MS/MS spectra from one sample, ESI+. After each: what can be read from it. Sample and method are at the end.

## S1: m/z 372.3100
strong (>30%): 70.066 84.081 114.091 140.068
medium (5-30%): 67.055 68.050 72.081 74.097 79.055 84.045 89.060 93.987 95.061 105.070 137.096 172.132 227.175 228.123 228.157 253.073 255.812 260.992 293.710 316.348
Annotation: Best ion formula, uncertain: C21H42NO4+. This scan alone may not settle the call. Some main peaks are unassigned, so the spectrum may be mixed. Eluted at 182 s.

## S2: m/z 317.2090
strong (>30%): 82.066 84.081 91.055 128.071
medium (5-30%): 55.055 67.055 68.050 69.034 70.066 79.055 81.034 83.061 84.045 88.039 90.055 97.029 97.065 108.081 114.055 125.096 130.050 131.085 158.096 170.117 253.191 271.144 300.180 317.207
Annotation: Best ion formula, uncertain: C15H29N2O5+. (p = 0.64). Eluted at 184 s.
Assigned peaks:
- 55.055 C4H7+
- 67.055 C5H7+
- 68.050 C4H6N+
- 69.034 C4H5O+
- 70.066 C4H8N+
- 79.055 C6H7+
- 81.034 C5H5O+
- 82.066 C5H8N+
- 83.061 C4H7N2+
- 84.045 C4H6NO+
- 84.081 C5H10N+
- 88.039 C3H6NO2+
- 90.055 C3H8NO2+
- 91.055 C7H7+
- 97.029 C5H5O2+
- 97.065 C6H9O+
- 108.081 C7H10N+
- 114.055 C5H8NO2+
- 125.096 C8H13O+
- 128.071 C6H10NO2+
- 130.050 C5H8NO3+
- 131.085 C10H11+
- 158.096 C11H12N+
- 170.117 C9H16NO2+
- 253.191 C14H25N2O2+ (CH2O2 + H2O lost)
- 300.180 C15H26NO5+ (NH3 lost)
- 317.207 C15H29N2O5+ precursor

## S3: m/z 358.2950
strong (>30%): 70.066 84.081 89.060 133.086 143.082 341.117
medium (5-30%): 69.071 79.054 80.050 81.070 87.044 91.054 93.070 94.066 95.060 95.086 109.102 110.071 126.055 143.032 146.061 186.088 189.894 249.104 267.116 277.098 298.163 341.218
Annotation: Best ion formula, uncertain: C20H40NO4+. (p = 0.52). Eluted at 183 s.
Assigned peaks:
- 69.071 C5H9+
- 79.054 C6H7+
- 81.070 C6H9+
- 87.044 C4H7O2+
- 91.054 C7H7+
- 93.070 C7H9+
- 95.086 C7H11+
- 109.102 C8H13+

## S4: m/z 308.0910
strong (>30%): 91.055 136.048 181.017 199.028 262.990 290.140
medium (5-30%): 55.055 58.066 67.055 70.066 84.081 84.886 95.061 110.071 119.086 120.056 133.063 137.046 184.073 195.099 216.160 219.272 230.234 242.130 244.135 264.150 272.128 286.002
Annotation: Best ion formula, uncertain: C10H18N3O6S+. (p = 0.51). Eluted at 183 s.
Assigned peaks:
- 55.055 C4H7+
- 58.066 C3H8N+
- 67.055 C5H7+
- 70.066 C4H8N+
- 84.081 C5H10N+
- 91.055 C7H7+
- 95.061 C5H7N2+
- 110.071 C5H8N3+
- 119.086 C9H11+
- 120.056 C6H6N3+
- 181.017 C5H9O5S+
- 195.099 C6H15N2O5+
- 199.028 C5H11O6S+

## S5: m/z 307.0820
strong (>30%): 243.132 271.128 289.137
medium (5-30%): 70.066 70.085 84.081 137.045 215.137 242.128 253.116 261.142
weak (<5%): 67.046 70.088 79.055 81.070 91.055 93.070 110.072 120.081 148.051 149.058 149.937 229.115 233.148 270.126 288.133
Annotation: Best ion formula, uncertain: C16H11N4O3+. The call may need more than this one scan. Some main peaks are unassigned, so the spectrum may be mixed. Eluted at 183 s.

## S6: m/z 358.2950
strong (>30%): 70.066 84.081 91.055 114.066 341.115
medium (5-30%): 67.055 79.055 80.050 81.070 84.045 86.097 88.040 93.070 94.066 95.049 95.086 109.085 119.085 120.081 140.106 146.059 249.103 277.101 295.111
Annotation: Best ion formula, uncertain: C20H40NO4+. (p = 0.81). Eluted at 182 s.
Assigned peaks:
- 67.055 C5H7+
- 70.066 C4H8N+
- 79.055 C6H7+
- 80.050 C5H6N+
- 81.070 C6H9+
- 84.045 C4H6NO+
- 84.081 C5H10N+
- 86.097 C5H12N+
- 88.040 C3H6NO2+
- 91.055 C7H7+
- 93.070 C7H9+
- 94.066 C6H8N+
- 95.049 C6H7O+
- 95.086 C7H11+
- 119.085 C9H11+
- 120.081 C8H10N+
- 140.106 C8H14NO+

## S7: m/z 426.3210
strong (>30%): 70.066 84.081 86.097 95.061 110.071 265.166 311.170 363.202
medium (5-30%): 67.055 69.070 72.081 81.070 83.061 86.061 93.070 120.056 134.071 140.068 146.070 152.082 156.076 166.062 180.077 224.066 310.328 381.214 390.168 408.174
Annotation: Low-mass fragments fit 95.061 C5H7N2+, 86.097 C5H12N+, 86.061 C4H8NO+, 84.081 C5H10N+, 83.061 C4H7N2+, 81.070 C6H9+, 72.081 C4H10N+, 70.066 C4H8N+, 69.070 C5H9+, 67.055 C5H7+. Often a marker: 86.097 (leucine or isoleucine immonium), 84.081 (lysine or pipecolate immonium), 70.066 (proline immonium); isomers are possible. No formula scored well. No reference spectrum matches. Eluted at 183 s.

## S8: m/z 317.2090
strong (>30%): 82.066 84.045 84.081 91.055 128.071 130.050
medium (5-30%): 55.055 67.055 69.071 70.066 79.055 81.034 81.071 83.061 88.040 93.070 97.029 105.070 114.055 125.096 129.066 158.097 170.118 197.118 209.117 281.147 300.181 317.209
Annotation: Best ion formula, uncertain: C15H29N2O5+. (p = 0.64). Eluted at 183 s.
Assigned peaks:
- 55.055 C4H7+
- 67.055 C5H7+
- 69.071 C5H9+
- 70.066 C4H8N+
- 79.055 C6H7+
- 81.034 C5H5O+
- 81.071 C6H9+
- 82.066 C5H8N+
- 83.061 C4H7N2+
- 84.045 C4H6NO+
- 84.081 C5H10N+
- 88.040 C3H6NO2+
- 91.055 C7H7+
- 93.070 C7H9+
- 97.029 C5H5O2+
- 105.070 C8H9+
- 114.055 C5H8NO2+
- 125.096 C8H13O+
- 128.071 C6H10NO2+
- 129.066 C5H9N2O2+
- 130.050 C5H8NO3+
- 158.097 C11H12N+
- 170.118 C9H16NO2+
- 197.118 C11H17O3+
- 209.117 C12H17O3+
- 300.181 C15H26NO5+ (NH3 lost)
- 317.209 C15H29N2O5+ precursor

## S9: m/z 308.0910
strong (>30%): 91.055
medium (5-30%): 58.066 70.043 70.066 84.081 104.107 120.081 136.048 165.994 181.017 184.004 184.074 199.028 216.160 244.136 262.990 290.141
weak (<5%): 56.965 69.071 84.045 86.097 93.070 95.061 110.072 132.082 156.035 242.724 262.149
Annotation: Tentative formulas, best first: C18H14NO4+ (68% of fragment height). If C18H14NO4+: main product ions: 91.055 C7H7+, 84.045 C4H6NO+. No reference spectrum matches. Eluted at 184 s.

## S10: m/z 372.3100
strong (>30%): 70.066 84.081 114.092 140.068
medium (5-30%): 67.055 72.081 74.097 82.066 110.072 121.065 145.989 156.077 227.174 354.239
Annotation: Best ion formula, uncertain: C21H42NO4+. This scan alone may not settle the call. (p = 0.72). Eluted at 183 s.
Assigned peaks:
- 67.055 C5H7+
- 70.066 C4H8N+
- 72.081 C4H10N+
- 74.097 C4H12N+
- 82.066 C5H8N+
- 84.081 C5H10N+
- 114.092 C6H12NO+
- 121.065 C8H9O+

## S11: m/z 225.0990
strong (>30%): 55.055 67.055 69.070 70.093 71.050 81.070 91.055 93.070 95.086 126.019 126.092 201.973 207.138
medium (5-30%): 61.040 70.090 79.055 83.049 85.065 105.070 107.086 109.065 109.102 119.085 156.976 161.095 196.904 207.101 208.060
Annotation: Low-mass fragments fit 126.019 C5H4NO3+, 109.102 C8H13+, 107.086 C8H11+, 105.070 C8H9+, 95.086 C7H11+, 93.070 C7H9+, 91.055 C7H7+, 81.070 C6H9+, 79.055 C6H7+, 69.070 C5H9+, 67.055 C5H7+, 55.055 C4H7+. Often a marker: 91.055 (benzyl or tropylium); isomers are possible. Tentative formulas, best first: C9H13N4O3+ (78% of fragment height). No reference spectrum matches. Eluted at 184 s.

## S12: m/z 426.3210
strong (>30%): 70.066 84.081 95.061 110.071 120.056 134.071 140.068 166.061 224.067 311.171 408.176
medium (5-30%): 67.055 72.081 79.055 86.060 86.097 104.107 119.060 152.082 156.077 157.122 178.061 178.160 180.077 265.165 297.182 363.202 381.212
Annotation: Low-mass fragments fit 104.107 C5H14NO+, 95.061 C5H7N2+, 86.097 C5H12N+, 86.060 C4H8NO+, 84.081 C5H10N+, 79.055 C6H7+, 72.081 C4H10N+, 70.066 C4H8N+, 67.055 C5H7+. Often a marker: 84.081 (lysine or pipecolate immonium), 70.066 (proline immonium); isomers are possible. No formula scored well. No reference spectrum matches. Eluted at 181 s.

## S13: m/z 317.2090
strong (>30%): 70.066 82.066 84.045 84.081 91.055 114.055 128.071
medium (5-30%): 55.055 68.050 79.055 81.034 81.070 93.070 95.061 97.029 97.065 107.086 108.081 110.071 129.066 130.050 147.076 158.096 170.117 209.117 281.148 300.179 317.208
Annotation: Best ion formula, uncertain: C15H29N2O5+. (p = 0.64). Eluted at 181 s.
Assigned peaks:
- 55.055 C4H7+
- 68.050 C4H6N+
- 70.066 C4H8N+
- 79.055 C6H7+
- 81.034 C5H5O+
- 81.070 C6H9+
- 82.066 C5H8N+
- 84.045 C4H6NO+
- 84.081 C5H10N+
- 91.055 C7H7+
- 93.070 C7H9+
- 95.061 C5H7N2+
- 97.029 C5H5O2+
- 97.065 C6H9O+
- 107.086 C8H11+
- 108.081 C7H10N+
- 114.055 C5H8NO2+
- 128.071 C6H10NO2+
- 129.066 C5H9N2O2+
- 130.050 C5H8NO3+
- 147.076 C5H11N2O3+
- 158.096 C11H12N+
- 170.117 C9H16NO2+
- 209.117 C12H17O3+
- 300.179 C15H26NO5+ (NH3 lost)
- 317.208 C15H29N2O5+ precursor

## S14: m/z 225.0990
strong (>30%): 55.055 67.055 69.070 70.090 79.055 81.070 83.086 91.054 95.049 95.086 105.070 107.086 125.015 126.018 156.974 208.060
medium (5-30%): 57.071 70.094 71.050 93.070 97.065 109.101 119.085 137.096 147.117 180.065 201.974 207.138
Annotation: Low-mass fragments fit 109.101 C8H13+, 107.086 C8H11+, 95.086 C7H11+, 93.070 C7H9+, 91.054 C7H7+, 83.086 C6H11+, 81.070 C6H9+, 79.055 C6H7+, 69.070 C5H9+, 67.055 C5H7+, 57.071 C4H9+, 55.055 C4H7+. Often a marker: 91.054 (benzyl or tropylium); isomers are possible. No formula scored well. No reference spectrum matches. Eluted at 182 s.

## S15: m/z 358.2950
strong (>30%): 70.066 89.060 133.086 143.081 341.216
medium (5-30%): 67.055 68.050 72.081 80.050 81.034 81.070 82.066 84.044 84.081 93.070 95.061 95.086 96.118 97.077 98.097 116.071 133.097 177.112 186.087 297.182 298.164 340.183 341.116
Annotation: Best ion formula, uncertain: C20H40NO4+. (p = 0.51). Eluted at 184 s.
Assigned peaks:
- 67.055 C5H7+
- 68.050 C4H6N+
- 70.066 C4H8N+
- 72.081 C4H10N+
- 80.050 C5H6N+
- 81.034 C5H5O+
- 81.070 C6H9+
- 82.066 C5H8N+
- 84.044 C4H6NO+
- 84.081 C5H10N+
- 93.070 C7H9+
- 95.086 C7H11+
- 98.097 C6H12N+
- 116.071 C5H10NO2+

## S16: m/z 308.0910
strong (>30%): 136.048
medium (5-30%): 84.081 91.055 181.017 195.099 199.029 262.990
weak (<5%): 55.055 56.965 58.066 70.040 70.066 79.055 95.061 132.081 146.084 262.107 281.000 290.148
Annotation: Low-mass fragments fit 91.055 C7H7+, 84.081 C5H10N+. Often a marker: 91.055 (benzyl or tropylium); isomers are possible. Tentative formulas, best first: C10H18N3O6S+ (81% of fragment height). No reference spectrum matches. Eluted at 181 s.

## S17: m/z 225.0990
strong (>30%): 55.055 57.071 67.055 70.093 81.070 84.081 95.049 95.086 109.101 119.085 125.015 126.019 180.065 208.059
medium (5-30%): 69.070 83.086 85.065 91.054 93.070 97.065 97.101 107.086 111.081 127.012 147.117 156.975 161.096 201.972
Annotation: Neutral losses: C2H8NO4P to 84.081. Low-mass fragments fit 107.086 C8H11+, 95.086 C7H11+, 93.070 C7H9+, 91.054 C7H7+, 84.081 C5H10N+, 83.086 C6H11+, 81.070 C6H9+, 69.070 C5H9+, 67.055 C5H7+, 57.071 C4H9+, 55.055 C4H7+. Often a marker: 91.054 (benzyl or tropylium), 84.081 (lysine or pipecolate immonium); isomers are possible. Tentative formulas, best first: C9H13N4O3+ (79% of fragment height). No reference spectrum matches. Eluted at 181 s.

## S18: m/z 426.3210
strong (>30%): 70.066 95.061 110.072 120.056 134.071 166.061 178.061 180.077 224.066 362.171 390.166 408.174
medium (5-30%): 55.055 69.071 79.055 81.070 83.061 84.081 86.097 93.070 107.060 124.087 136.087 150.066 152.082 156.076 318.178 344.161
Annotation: Low-mass fragments fit 95.061 C5H7N2+, 93.070 C7H9+, 86.097 C5H12N+, 84.081 C5H10N+, 83.061 C4H7N2+, 81.070 C6H9+, 79.055 C6H7+, 70.066 C4H8N+, 69.071 C5H9+, 55.055 C4H7+. Often a marker: 84.081 (lysine or pipecolate immonium), 70.066 (proline immonium); isomers are possible. No formula scored well. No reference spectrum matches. Eluted at 184 s.

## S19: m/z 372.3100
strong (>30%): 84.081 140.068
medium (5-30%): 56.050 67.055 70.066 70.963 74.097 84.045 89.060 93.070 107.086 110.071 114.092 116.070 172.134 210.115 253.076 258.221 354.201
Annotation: Best ion formula, uncertain: C21H42NO4+. This scan alone may not settle the call. Some main peaks are unassigned, so the spectrum may be mixed. Eluted at 180 s.

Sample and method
Organism or sample type: Papio
Acquired on: Q Exactive
Study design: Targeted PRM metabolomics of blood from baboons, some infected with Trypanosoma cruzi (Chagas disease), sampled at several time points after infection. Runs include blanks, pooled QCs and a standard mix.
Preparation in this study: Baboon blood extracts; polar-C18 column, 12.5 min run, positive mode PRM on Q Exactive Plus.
Material: blood
Method: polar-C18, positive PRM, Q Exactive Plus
Project: Massive UTEP BB Pos PRM 04192019
